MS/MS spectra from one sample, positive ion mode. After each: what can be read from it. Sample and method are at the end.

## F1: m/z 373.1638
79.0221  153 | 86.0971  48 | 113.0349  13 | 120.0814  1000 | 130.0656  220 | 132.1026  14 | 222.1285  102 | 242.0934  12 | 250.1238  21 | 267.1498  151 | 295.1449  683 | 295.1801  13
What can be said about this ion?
Small ions: 130.0656 C9H8N+, 120.0814 C8H10N+. Possible markers: 130.0656 (indole methylene), 120.0814 (phenylalanine immonium). No formula scored well. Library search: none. Elutes at 419 s.

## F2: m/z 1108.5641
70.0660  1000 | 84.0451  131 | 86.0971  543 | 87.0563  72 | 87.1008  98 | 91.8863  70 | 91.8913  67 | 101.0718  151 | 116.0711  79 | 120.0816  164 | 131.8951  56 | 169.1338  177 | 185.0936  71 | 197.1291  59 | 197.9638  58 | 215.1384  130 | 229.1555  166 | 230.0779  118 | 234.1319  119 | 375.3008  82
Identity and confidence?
Small ions: 169.1338 C9H17N2O+, 120.0816 C8H10N+, 116.0711 C5H10NO2+, 101.0718 C4H9N2O+, 86.0971 C5H12N+, 84.0451 C4H6NO+. Possible markers: 120.0816 (phenylalanine immonium), 86.0971 (leucine or isoleucine immonium). No formula scored well. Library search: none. Elutes at 365 s.

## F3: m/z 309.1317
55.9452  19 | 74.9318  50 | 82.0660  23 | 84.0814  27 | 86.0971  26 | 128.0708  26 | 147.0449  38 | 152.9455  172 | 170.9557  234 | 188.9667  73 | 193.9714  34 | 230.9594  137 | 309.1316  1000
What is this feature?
Small ions: 128.0708 C6H10NO2+, 86.0971 C5H12N+, 84.0814 C5H10N+. No formula scored well. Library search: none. Elutes at 536 s.

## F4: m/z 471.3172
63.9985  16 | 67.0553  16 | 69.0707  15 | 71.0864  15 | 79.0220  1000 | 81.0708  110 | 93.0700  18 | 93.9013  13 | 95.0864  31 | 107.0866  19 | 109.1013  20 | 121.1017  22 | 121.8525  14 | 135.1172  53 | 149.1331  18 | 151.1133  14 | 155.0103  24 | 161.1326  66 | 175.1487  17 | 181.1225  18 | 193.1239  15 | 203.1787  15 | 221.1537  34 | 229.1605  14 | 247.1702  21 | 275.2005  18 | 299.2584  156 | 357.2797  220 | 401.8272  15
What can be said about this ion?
Small ions: 161.1326 C12H17+, 135.1172 C10H15+. No formula scored well. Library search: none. Elutes at 589 s.

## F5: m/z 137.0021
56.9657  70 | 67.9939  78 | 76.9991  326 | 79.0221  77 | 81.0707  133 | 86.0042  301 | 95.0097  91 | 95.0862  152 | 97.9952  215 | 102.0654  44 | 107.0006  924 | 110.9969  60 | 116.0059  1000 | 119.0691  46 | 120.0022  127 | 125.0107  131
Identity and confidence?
No formula scored well. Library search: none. Elutes at 586 s.

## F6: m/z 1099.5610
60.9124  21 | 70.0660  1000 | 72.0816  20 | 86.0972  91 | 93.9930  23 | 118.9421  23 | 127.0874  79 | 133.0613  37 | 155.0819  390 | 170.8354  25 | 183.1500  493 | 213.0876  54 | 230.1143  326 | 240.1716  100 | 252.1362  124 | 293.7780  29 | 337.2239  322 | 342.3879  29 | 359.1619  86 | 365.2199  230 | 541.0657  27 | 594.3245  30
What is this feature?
Small ions: 155.0819 C7H11N2O2+, 127.0874 C6H11N2O+, 86.0972 C5H12N+. No formula scored well. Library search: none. Elutes at 495 s.

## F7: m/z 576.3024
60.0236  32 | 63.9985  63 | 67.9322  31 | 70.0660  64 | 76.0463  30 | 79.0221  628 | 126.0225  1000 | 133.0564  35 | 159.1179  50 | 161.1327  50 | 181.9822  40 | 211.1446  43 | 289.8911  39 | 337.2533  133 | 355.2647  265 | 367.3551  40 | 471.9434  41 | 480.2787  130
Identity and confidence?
Small ions: 161.1327 C12H17+, 159.1179 C12H15+. No formula scored well. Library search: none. Elutes at 596 s.

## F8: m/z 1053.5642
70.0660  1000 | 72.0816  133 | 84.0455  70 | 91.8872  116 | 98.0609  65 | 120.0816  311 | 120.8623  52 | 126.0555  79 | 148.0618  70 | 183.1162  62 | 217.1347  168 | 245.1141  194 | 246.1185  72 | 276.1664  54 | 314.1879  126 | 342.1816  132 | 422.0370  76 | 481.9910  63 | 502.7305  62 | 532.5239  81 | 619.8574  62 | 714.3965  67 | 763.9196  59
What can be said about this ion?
Small ions: 126.0555 C6H8NO2+, 120.0816 C8H10N+, 98.0609 C5H8NO+. Possible markers: 120.0816 (phenylalanine immonium). No formula scored well. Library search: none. Elutes at 458 s.

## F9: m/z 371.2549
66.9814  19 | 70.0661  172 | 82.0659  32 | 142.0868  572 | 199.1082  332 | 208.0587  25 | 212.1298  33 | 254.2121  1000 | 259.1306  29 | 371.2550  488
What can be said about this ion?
Candidate ion formulas, none certain: C19H35N2O5+ (75% of fragment height). Top candidate: [M+H]+ of C19H34N2O5. If C19H35N2O5+: assigned ions: 254.2121 C15H28NO2+, 199.1082 C9H15N2O3+, 142.0868 C7H12NO2+, 70.0661 C4H8N+. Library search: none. Elutes at 429 s.

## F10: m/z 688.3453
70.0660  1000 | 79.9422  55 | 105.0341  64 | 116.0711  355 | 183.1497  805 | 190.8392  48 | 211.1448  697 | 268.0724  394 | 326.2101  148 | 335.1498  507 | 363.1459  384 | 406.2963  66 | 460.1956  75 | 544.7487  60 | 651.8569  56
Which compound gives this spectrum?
Best ion formula, uncertain: C36H46N7O7+. Elutes at 600 s.
Peak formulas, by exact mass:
70.0660 C4H8N+
105.0341 C7H5O+
116.0711 C5H10NO2+
183.1497 C10H19N2O+
211.1448 C11H19N2O2+
268.0724 C14H10N3O3+
326.2101 C17H24N7+
335.1498 C18H23O6+
406.2963 C24H40NO4+
460.1956 C20H26N7O6+

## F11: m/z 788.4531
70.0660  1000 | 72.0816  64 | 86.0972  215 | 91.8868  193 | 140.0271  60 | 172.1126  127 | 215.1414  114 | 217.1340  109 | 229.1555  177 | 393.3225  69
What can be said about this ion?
Small ions: 172.1126 C12H14N+, 86.0972 C5H12N+, 72.0816 C4H10N+. Possible markers: 86.0972 (leucine or isoleucine immonium). No formula scored well. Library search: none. Elutes at 400 s.

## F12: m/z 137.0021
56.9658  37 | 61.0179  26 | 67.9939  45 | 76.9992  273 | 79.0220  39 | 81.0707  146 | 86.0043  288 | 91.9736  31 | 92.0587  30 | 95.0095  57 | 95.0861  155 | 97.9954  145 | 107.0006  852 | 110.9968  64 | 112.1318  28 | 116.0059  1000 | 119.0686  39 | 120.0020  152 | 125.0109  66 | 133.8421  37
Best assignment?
No formula scored well. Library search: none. Elutes at 541 s.

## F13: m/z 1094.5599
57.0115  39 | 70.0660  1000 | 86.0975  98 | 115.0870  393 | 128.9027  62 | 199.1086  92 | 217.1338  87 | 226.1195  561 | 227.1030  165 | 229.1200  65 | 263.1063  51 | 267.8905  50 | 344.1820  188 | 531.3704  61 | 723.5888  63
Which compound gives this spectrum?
Best ion formula, uncertain: C55H77N9NaO13+. Another ion of the same compound would help confirm this. Elutes at 418 s.
Peak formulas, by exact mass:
70.0660 C4H8N+
86.0975 C5H12N+
115.0870 C5H11N2O+
199.1086 C9H15N2O3+
217.1338 C13H17N2O+
226.1195 C10H16N3O3+

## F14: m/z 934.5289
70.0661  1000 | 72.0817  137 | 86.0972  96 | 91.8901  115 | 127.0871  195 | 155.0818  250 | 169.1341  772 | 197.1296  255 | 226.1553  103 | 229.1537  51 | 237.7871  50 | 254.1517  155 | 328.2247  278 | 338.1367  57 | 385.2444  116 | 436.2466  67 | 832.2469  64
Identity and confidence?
Small ions: 169.1341 C9H17N2O+, 155.0818 C7H11N2O2+, 127.0871 C6H11N2O+, 86.0972 C5H12N+. No formula scored well. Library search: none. Elutes at 421 s.

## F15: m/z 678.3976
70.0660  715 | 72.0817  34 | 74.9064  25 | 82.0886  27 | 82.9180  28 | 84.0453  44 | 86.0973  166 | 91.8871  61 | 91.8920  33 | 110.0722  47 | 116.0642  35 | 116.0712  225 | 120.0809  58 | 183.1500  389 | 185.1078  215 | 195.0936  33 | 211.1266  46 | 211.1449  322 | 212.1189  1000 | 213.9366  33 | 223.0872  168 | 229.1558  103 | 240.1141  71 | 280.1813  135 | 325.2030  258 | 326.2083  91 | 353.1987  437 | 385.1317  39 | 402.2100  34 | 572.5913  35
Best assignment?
Small ions: 120.0809 C8H10N+, 116.0712 C5H10NO2+, 86.0973 C5H12N+. Possible markers: 86.0973 (leucine or isoleucine immonium). No formula scored well. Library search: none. Elutes at 380 s.

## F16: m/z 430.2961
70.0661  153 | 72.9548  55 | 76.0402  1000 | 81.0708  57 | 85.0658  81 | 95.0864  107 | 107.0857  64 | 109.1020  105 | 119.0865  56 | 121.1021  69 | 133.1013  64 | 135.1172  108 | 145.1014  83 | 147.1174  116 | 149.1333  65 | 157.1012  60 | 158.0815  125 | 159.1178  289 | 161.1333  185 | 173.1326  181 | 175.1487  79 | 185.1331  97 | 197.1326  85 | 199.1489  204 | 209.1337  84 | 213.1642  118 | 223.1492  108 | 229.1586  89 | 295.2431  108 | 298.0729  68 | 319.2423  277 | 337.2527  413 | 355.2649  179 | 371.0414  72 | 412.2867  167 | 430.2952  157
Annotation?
[M+H-2H2O]+ of C26H43NO6; probably glycohyocholic acid, CC(CCC(=O)NCC(=O)O)C1CCC2C3C(O)C(O)C4CC(O)CCC4(C)C3CCC12C or a near isomer. Likely class: Steroids and steroid derivatives. Elutes at 494 s.
Peak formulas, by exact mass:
70.0661 C4H8N+
76.0402 C2H6NO2+
81.0708 C6H9+
85.0658 C5H9O+
95.0864 C7H11+
107.0857 C8H11+
109.1020 C8H13+
119.0865 C9H11+
121.1021 C9H13+
133.1013 C10H13+
135.1172 C10H15+
145.1014 C11H13+
147.1174 C11H15+
149.1333 C11H17+
157.1012 C12H13+
158.0815 C7H12NO3+
159.1178 C12H15+
161.1333 C12H17+
173.1326 C13H17+
175.1487 C13H19+
185.1331 C14H17+
197.1326 C15H17+
199.1489 C15H19+
209.1337 C16H17+
213.1642 C16H21+
223.1492 C17H19+
229.1586 C16H21O+
295.2431 C22H31+
319.2423 C24H31+
337.2527 C24H33O+ loss of C2H7NO3
355.2649 C24H35O2+ loss of C2H5NO2
412.2867 C26H38NO3+ loss of H2O
430.2952 C26H40NO4+ (precursor)
Ranked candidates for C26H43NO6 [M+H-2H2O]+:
0.42 glycohyocholic acid, CC(CCC(=O)NCC(=O)O)C1CCC2C3C(O)C(O)C4CC(O)CCC4(C)C3CCC12C
0.58 none of these

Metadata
MS platform: Q Exactive
This injection: method: C18 reverse phase, positive ESI, Q Exactive; treatment: chemical mixture added; extract: methanol-water 1:1; time: 24 h; run type: medium control
Dataset: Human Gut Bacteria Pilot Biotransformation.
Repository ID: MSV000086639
